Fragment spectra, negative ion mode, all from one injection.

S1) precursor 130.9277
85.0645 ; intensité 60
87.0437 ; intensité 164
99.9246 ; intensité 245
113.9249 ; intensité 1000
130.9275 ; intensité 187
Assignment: Reads as inorganic or metal-containing ion. Observed at 39.3 min. CE 21.5.

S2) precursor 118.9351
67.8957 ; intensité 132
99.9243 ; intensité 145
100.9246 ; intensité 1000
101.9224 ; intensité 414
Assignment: Reads as inorganic or metal-containing ion. A better scan would help confirm this. The spectrum may be mixed. Observed at 39.2 min. CE 21.5.

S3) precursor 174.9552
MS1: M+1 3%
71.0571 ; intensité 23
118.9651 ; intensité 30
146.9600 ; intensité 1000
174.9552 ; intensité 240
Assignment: Reads as inorganic or metal-containing ion. A better scan would help confirm this. Observed at 39.3 min. CE 21.5.

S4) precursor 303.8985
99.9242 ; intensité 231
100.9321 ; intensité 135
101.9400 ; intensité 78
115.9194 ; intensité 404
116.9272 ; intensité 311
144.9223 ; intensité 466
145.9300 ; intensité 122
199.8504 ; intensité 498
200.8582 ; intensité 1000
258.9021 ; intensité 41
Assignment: Reads as inorganic or metal-containing ion. Observed at 39.2 min. CE 21.5.

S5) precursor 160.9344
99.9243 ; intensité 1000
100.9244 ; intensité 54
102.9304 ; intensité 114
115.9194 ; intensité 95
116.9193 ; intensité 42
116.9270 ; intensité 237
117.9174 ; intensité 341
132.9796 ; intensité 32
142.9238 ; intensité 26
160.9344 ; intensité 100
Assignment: Reads as inorganic or metal-containing ion. The spectrum may be mixed. Observed at 39.2 min. CE 21.5.

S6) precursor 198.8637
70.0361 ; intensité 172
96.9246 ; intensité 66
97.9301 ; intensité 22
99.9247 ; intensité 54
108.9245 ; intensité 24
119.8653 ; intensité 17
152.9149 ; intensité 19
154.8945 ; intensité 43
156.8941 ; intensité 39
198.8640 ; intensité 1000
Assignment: Reads as inorganic or metal-containing ion. Observed at 39.1 min. CE 21.5.

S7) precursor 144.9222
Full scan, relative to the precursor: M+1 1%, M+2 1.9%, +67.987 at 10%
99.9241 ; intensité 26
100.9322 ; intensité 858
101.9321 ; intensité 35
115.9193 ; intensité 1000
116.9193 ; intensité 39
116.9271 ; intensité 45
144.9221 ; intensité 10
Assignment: Reads as inorganic or metal-containing ion. Observed at 39.3 min. CE 21.5.

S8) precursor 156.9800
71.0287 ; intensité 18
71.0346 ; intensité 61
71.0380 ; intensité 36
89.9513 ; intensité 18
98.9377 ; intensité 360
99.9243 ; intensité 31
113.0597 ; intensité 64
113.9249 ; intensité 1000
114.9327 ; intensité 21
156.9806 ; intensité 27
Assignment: Reads as inorganic or metal-containing ion. Observed at 39.2 min. CE 21.5.

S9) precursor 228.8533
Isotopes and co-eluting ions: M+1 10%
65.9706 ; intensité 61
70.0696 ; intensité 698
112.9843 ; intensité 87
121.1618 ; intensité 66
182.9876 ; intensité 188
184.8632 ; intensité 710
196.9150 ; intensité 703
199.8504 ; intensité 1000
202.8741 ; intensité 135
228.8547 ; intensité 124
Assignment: Reads as inorganic or metal-containing ion. Observed at 39.2 min. CE 21.5.

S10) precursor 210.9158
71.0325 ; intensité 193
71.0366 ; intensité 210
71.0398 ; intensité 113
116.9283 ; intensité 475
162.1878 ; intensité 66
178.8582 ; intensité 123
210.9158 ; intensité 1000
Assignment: Reads as inorganic or metal-containing ion. A better scan would help confirm this. Observed at 39.2 min. CE 21.5.

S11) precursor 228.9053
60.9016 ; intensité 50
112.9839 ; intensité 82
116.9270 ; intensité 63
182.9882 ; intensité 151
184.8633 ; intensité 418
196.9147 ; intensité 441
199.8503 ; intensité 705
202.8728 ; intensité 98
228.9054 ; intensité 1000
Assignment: Reads as inorganic or metal-containing ion. The spectrum may be mixed. Observed at 39.2 min. CE 21.5.

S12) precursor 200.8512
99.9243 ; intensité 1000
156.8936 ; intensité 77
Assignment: Reads as inorganic or metal-containing ion. A better scan would help confirm this. The spectrum may be mixed. Observed at 39.2 min. CE 21.5.

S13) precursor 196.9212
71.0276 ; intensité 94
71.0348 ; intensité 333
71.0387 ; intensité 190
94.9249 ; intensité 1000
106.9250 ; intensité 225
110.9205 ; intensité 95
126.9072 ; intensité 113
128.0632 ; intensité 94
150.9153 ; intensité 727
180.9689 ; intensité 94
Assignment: Reads as inorganic or metal-containing ion. A better scan would help confirm this. Observed at 39.3 min. CE 21.5.

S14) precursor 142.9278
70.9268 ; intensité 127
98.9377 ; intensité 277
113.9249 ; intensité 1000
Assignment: Reads as inorganic or metal-containing ion. Observed at 39.2 min. CE 21.5.

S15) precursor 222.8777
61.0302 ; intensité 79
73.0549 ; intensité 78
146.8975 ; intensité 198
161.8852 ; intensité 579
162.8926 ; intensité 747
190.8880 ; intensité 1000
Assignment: Reads as inorganic or metal-containing ion. Observed at 39.2 min. CE 21.5.

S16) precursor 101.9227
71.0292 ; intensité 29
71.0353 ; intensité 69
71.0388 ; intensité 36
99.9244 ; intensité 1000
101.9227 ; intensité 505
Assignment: Reads as inorganic or metal-containing ion. A better scan would help confirm this. The spectrum may be mixed. Observed at 39.2 min. CE 21.5.

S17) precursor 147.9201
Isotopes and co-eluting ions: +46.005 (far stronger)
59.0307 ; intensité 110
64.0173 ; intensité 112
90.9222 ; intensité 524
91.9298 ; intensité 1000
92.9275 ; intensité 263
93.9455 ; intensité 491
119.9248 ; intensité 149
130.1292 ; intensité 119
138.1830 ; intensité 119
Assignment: Reads as inorganic or metal-containing ion. Observed at 39.2 min. CE 21.5.

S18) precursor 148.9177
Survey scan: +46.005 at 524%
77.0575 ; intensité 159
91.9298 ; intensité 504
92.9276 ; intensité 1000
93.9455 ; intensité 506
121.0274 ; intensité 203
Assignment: Reads as inorganic or metal-containing ion. A better scan would help confirm this. Observed at 39.2 min. CE 21.5.

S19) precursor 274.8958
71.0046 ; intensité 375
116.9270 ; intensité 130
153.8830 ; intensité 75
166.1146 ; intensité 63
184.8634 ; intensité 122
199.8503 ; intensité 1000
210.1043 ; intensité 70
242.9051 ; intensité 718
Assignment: Reads as inorganic or metal-containing ion. Observed at 39.2 min. CE 21.5.

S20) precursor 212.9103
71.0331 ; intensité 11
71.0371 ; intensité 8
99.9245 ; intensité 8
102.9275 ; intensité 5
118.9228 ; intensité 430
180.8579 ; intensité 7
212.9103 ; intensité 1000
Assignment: Reads as inorganic or metal-containing ion. A better scan would help confirm this. Observed at 39.2 min. CE 21.5.

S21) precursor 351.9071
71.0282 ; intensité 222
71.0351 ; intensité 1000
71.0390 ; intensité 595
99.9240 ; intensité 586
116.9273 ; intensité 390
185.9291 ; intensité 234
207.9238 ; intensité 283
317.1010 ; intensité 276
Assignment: Reads as inorganic or metal-containing ion. A better scan would help confirm this. Observed at 39.1 min. CE 21.5.

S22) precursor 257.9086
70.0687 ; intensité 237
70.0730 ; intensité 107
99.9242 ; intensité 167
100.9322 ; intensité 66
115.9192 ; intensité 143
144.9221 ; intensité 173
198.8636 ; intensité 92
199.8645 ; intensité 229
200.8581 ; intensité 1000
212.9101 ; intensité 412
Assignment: Reads as inorganic or metal-containing ion. Observed at 39.2 min. CE 21.5.

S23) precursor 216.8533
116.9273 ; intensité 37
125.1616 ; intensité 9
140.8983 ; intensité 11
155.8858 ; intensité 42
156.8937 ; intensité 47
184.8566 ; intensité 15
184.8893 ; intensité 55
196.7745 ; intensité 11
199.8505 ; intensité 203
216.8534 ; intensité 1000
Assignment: Reads as inorganic or metal-containing ion. Observed at 39.3 min. CE 21.5.

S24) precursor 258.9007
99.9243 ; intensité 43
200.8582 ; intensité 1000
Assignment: Reads as inorganic or metal-containing ion. A better scan would help confirm this. Observed at 39.1 min. CE 21.5.

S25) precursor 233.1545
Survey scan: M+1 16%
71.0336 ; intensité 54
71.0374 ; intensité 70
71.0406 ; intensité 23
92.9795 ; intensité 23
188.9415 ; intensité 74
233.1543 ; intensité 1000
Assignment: Reads as inorganic or metal-containing ion. A better scan would help confirm this. Observed at 39.1 min. CE 21.5.

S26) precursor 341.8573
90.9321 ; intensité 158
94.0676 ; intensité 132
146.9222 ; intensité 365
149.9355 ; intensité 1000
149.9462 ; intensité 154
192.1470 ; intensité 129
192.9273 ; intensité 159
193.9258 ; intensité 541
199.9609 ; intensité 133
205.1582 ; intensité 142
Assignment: Reads as inorganic or metal-containing ion. Observed at 39.3 min. CE 21.5.

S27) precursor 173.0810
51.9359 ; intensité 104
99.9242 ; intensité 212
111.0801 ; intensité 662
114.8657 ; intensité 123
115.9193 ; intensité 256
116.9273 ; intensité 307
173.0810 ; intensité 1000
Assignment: Reads as inorganic or metal-containing ion. A better scan would help confirm this. Observed at 39.3 min. CE 21.5.

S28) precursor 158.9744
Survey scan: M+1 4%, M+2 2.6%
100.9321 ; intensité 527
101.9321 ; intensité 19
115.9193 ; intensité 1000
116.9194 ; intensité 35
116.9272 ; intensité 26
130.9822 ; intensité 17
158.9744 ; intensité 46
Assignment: Reads as inorganic or metal-containing ion. Observed at 39.2 min. CE 21.5.

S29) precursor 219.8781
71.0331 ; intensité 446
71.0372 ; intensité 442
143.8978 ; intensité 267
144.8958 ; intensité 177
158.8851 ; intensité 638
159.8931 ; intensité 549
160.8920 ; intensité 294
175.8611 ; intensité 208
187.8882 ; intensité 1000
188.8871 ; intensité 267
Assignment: Reads as inorganic or metal-containing ion. Observed at 39.3 min. CE 21.5.

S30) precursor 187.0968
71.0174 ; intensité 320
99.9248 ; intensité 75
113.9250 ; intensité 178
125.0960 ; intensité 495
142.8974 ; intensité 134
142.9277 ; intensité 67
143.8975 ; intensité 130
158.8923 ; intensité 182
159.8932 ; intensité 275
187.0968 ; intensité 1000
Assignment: Reads as inorganic or metal-containing ion. A better scan would help confirm this. Observed at 39.2 min. CE 21.5.

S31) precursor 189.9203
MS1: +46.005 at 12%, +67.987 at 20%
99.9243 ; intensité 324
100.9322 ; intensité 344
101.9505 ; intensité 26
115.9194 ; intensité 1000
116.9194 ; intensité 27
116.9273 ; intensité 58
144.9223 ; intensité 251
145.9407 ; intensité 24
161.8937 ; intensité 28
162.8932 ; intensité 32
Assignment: Reads as inorganic or metal-containing ion. Observed at 39.3 min. CE 21.5.

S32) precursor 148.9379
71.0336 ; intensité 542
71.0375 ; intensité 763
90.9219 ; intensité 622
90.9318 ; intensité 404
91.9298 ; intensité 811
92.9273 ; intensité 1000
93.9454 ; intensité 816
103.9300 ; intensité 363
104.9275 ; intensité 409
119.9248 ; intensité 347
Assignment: Reads as inorganic or metal-containing ion. The spectrum may be mixed. Observed at 39.3 min. CE 21.5.

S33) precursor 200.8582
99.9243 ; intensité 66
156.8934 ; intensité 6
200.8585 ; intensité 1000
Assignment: Reads as inorganic or metal-containing ion. A better scan would help confirm this. Observed at 39.2 min. CE 21.5.

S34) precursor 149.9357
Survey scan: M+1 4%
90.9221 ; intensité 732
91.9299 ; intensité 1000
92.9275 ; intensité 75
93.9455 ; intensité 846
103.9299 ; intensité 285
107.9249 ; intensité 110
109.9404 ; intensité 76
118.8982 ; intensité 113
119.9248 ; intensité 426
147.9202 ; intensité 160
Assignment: Reads as inorganic or metal-containing ion. Observed at 39.3 min. CE 21.5.

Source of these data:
Organism or sample type: Solanum lycopersicum
Acquired on: Thermo Q Exactive Plus Orbitrap
Strain: Moneymaker
Extract: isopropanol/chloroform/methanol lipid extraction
Method: C30 reversed phase, negative mode
Material: roots
Treatment: control (no waterlogging)
Run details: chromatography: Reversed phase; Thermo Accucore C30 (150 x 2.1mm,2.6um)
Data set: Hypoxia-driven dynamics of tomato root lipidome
